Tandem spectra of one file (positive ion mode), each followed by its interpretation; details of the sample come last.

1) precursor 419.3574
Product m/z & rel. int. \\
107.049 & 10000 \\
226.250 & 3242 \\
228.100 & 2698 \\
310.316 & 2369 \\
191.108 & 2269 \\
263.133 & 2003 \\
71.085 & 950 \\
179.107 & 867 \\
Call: Fragments with one fitting formula: 107.049 C7H7O+, 71.085 C5H11+. RT 778 s.

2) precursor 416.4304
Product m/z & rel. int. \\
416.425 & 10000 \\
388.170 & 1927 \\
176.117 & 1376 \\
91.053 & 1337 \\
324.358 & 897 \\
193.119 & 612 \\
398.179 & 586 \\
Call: The ion is C29H54N+. A better scan would help confirm this. RT 776 s.

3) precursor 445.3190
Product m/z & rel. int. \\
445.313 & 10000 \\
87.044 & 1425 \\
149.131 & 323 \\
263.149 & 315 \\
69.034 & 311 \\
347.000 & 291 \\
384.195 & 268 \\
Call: Fragments with one fitting formula: 87.044 C4H7O2+, 69.034 C4H5O+. Ranked ion formulas (unconfirmed): C24H45O7+ (score 0.15, explains 59%). RT 754 s.

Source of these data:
Acquired on: 6560 Q-TOF LC/MS
Study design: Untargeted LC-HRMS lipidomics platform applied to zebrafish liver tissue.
Run type: pooled QC
Data set: Lipidomics of zebrafish liver tissues
MassIVE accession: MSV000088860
